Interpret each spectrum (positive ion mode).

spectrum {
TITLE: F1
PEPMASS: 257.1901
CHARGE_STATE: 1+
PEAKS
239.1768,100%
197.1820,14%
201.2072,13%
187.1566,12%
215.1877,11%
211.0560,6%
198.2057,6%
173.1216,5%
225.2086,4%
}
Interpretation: C18H25O+; most likely C18H24O as [M+H]+. No structure assigned. Retention time: 969 s.

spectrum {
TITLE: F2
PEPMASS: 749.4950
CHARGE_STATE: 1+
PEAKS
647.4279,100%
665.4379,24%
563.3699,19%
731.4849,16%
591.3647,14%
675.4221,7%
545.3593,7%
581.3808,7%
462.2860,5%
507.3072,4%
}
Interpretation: Losses from the precursor: H2O to 731.4849. Candidate ion formulas, none certain: C41H69N2O10+ 0.31. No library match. Retention time: 992 s.

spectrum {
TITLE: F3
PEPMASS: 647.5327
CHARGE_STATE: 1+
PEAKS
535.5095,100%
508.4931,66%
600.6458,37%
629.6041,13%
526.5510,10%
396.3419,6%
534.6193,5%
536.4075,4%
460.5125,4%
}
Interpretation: Reads as inorganic or metal-containing ion. A better scan would help confirm this. Confidence 0.78. Retention time: 964 s.

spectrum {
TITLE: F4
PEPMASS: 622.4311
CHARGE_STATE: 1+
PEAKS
309.2056,100% "C18H29O4+"
135.0803,46% "C9H11O+"
173.0959,24% "C12H13O+"
323.2574,20% "C20H35O3+"
283.0184,18%
253.1437,13% "C14H21O4+"
340.2918,10%
566.2141,8%
133.0855,7%
184.0733,7%
175.1112,7% "C12H15O+"
284.0226,6%
235.1333,6% "C14H19O3+"
151.0155,5%
201.1321,5%
103.0392,4% "C4H7O3+"
}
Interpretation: C35H60NO8+; most likely C35H56O8 as [M+NH4]+. No structure assigned. Likely class: Benzene and substituted derivatives. Confidence 0.89. Retention time: 1001 s.

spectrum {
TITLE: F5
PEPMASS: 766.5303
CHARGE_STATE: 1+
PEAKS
133.0859,100% "C6H13O3+"
291.2318,63% "C19H31O2+"
247.2055,49% "C17H27O+"
177.1120,18% "C8H17O4+"
165.0909,16% "C10H13O2+"
121.0648,15% "C8H9O+"
147.0803,13% "C10H11O+"
115.0754,12% "C6H11O2+"
131.0701,10% "C6H11O3+"
149.0958,8% "C10H13O+"
273.2216,6% "C19H29O+"
175.0966,5% "C8H15O4+"
209.1169,5% "C12H17O3+"
191.1067,5% "C12H15O2+"
289.2515,4% "C20H33O+"
193.1230,4% "C12H17O2+"
163.1113,4% "C11H15O+"
}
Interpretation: [M+NH4]+ of C39H72O13; a weak lead is CCCCCCCCCc1ccc(OCCOCCOCCOCCOCCOCCOCCOCCOCCOCCOCCOCCO)cc1 or something close to it. Confidence 0.53. Retention time: 978 s.
Candidates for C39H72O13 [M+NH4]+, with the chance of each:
CCCCCCCCCc1ccc(OCCOCCOCCOCCOCCOCCOCCOCCOCCOCCOCCOCCO)cc1 (0.36)
CCC(C)CCC(CC)c1ccc(OCCOCCOCCOCCOCCOCCOCCOCCOCCOCCOCCOCCO)cc1 (0.04)
CCCCCCC(C)(C)c1ccc(OCCOCCOCCOCCOCCOCCOCCOCCOCCOCCOCCOCCO)cc1 (0.03)
something else (0.57)

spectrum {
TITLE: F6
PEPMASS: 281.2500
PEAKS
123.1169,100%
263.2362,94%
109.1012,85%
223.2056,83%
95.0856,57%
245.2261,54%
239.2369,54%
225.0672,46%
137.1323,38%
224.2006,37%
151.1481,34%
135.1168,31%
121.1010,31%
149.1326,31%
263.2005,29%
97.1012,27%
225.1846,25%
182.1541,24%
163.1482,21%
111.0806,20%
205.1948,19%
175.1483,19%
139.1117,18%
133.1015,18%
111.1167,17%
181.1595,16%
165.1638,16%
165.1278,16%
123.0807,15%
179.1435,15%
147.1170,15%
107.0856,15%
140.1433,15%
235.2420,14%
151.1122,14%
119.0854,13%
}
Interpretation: No confident formula. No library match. Retention time: 969 s.

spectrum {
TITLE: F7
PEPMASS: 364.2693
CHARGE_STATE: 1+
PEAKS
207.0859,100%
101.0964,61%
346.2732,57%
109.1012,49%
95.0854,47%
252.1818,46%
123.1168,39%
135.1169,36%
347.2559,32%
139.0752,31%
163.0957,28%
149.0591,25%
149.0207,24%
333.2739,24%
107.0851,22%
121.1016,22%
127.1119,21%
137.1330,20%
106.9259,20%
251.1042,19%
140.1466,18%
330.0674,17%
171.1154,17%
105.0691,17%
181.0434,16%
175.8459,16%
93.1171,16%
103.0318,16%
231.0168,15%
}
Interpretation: By mass alone: 137.1330 C10H17+, 135.1169 C10H15+, 123.1168 C9H15+, 121.1016 C9H13+, 109.1012 C8H13+, 107.0851 C8H11+, 105.0691 C8H9+, 101.0964 C6H13O+, 95.0854 C7H11+. No confident formula. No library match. Retention time: 964 s.

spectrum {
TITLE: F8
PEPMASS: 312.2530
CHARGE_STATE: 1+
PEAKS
183.1012,100% "C10H15O3+"
270.2788,68%
299.2579,30%
121.0646,27% "C8H9O+"
97.1013,19% "C7H13+"
263.2376,17%
95.0854,16% "C7H11+"
109.1009,15% "C8H13+"
165.0905,13% "C10H13O2+"
281.2473,12%
121.1012,12% "C9H13+"
245.2258,11%
253.2521,11% "C17H33O+ loss of CHNO2"
294.2759,11%
123.1166,10% "C9H15+"
111.1169,10% "C8H15+"
294.2506,10%
95.0492,8% "C6H7O+"
135.1164,8% "C10H15+"
137.1323,6% "C10H17+"
149.1323,6% "C11H17+"
235.2400,6%
253.2155,6% "C16H29O2+ loss of C2H5NO"
107.0855,5% "C8H11+"
256.2649,5% "C16H34NO+ loss of C2O2"
163.1481,5% "C12H19+"
125.1324,4% "C9H17+"
118.1216,4% "C6H16NO+"
}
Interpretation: Ion formula probably C18H34NO3+. A better scan would help confirm this. Confidence 0.65. Retention time: 962 s.

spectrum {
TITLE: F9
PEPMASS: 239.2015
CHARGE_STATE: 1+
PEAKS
182.1539,100%
113.0598,41% "C6H9O2+"
222.1852,36%
109.1012,33% "C8H13+"
123.1168,32% "C9H15+"
196.1695,32%
193.1951,25% "C14H25+ loss of CH2O2"
137.1324,25% "C10H17+"
221.1882,24%
139.1117,24% "C9H15O+"
125.0961,22% "C8H13O+"
95.0856,21% "C7H11+"
137.0960,19% "C9H13O+"
124.1120,19%
164.1434,18%
165.1274,18% "C11H17O+ loss of C4H10O"
138.1276,17%
123.0805,16% "C8H11O+"
98.0965,15%
151.1118,15% "C10H15O+ loss of C5H12O"
155.1067,14% "C9H15O2+ loss of C6H12"
221.2042,12%
141.0910,10% "C8H13O2+ loss of C7H14"
127.0754,10% "C7H11O2+"
203.1794,9% "C15H23+ loss of 2 H2O"
178.1591,9%
126.1276,8%
109.0649,7% "C7H9O+"
127.1310,7%
97.1013,7% "C7H13+"
179.1435,6% "C12H19O+ loss of C3H8O"
133.0648,6%
139.1227,6%
151.1483,5% "C11H19+ loss of C4H8O2"
165.1637,5% "C12H21+ loss of C3H6O2"
121.1012,5% "C9H13+"
}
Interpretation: C15H27O2+; most likely C15H26O2 as [M+H]+. No structure assigned. Confidence 0.81. Retention time: 976 s.

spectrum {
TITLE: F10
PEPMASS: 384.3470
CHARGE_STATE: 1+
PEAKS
103.0753,100% "C5H11O2+"
149.0594,19%
321.2782,19% "C21H37O2+ loss of C2H9NO"
109.1011,17% "C8H13+"
191.0699,17%
366.2159,15%
324.2892,13% "C20H38NO2+ loss of C3H8O"
150.0629,13%
367.2529,13%
283.1465,13%
192.0734,12%
95.0856,11% "C7H11+"
348.2380,10%
123.1166,9% "C9H15+"
163.1331,8% "C8H19O3+"
226.1312,8%
244.1387,7%
151.1480,7% "C11H19+"
338.3073,7% "C21H40NO2+ loss of C2H6O"
225.1252,7%
177.0549,6%
320.2365,6%
328.0831,6%
262.1535,6%
158.0269,6%
120.0653,5% "C4H10NO3+"
326.2685,5% "C19H36NO3+ loss of C4H10"
234.1550,5%
149.1311,5%
121.1023,4%
366.3260,4%
119.0712,4% "C5H11O3+"
191.1798,4% "C14H23+"
337.0995,4%
}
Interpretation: Ion formula probably C23H46NO3+. A better scan would help confirm this. Confidence 0.73. Retention time: 993 s.
Candidates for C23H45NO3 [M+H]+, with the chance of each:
Serinolamide A, CCCCCCCCCCCCCC=CCCC(=O)N(C)C(CO)COC (0.28)
something else (0.72)

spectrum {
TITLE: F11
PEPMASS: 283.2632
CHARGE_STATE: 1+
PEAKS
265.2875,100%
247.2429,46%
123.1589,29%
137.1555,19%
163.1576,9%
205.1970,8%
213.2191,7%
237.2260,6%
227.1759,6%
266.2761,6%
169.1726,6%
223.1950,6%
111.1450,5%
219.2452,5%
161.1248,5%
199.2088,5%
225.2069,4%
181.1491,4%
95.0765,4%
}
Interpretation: Ion formula probably C18H35O2+. Some main peaks are unassigned, so the spectrum may be mixed. Retention time: 974 s.

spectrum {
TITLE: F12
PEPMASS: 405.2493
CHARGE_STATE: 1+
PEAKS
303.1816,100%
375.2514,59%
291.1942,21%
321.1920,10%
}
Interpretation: Candidate ion formulas, none certain: C21H33N4O4+ 0.10. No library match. Retention time: 991 s.

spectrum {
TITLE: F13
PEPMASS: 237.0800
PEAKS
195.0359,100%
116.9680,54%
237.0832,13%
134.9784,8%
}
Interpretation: Ion formula probably C10H13N4OS+. A better scan would help confirm this. Some main peaks are unassigned, so the spectrum may be mixed. Retention time: 979 s.

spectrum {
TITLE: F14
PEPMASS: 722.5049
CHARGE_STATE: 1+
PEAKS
133.0859,100% "C6H13O3+"
291.2318,70% "C19H31O2+"
247.2055,49% "C17H27O+"
177.1121,22% "C8H17O4+"
165.0910,19% "C10H13O2+"
121.0648,17% "C8H9O+"
147.0804,15% "C10H11O+"
131.0703,8% "C6H11O3+"
273.2213,8% "C19H29O+"
149.0959,6% "C10H13O+"
209.1171,6% "C12H17O3+"
191.1065,6% "C12H15O2+"
163.1113,5% "C11H15O+"
175.0966,5% "C8H15O4+"
193.1222,4% "C12H17O2+"
335.2574,4% "C21H35O3+"
}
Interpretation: [M+NH4]+ of C37H68O12; a weak lead is CCCCCCCCCc1ccc(OCCOCCOCCOCCOCCOCCOCCOCCOCCOCCOCCO)cc1 or something close to it. Likely class: Phenol ethers. Confidence 0.53. Retention time: 990 s.
Candidates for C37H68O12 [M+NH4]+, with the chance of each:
CCCCCCCCCc1ccc(OCCOCCOCCOCCOCCOCCOCCOCCOCCOCCOCCO)cc1 (0.39)
CCCCCCC(C)(C)c1ccc(OCCOCCOCCOCCOCCOCCOCCOCCOCCOCCOCCO)cc1 (0.05)
CCC(C)CCC(CC)c1ccc(OCCOCCOCCOCCOCCOCCOCCOCCOCCOCCOCCO)cc1 (0.05)
CCCCCC(C)(CC)c1ccc(OCCOCCOCCOCCOCCOCCOCCOCCOCCOCCOCCO)cc1 (0.04)
something else (0.47)

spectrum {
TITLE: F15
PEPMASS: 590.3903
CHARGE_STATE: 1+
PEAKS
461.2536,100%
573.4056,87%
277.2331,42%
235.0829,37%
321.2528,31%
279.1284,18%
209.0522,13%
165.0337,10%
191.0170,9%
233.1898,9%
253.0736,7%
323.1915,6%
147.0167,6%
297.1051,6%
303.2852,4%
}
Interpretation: Composition C30H56NO10+; not identified further. A better scan would help confirm this. Some main peaks are unassigned, so the spectrum may be mixed. Retention time: 985 s.

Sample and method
Source: Homo sapiens
Acquired on: LTQ Orbitrap Velos
Sample metadata: method: lipidomics LC-MS/MS positive mode, HSS T3 column, LTQ Orbitrap Velos; treatment: icMERS-CoV infection; material: primary human airway epithelial cells; time: 0 h
Data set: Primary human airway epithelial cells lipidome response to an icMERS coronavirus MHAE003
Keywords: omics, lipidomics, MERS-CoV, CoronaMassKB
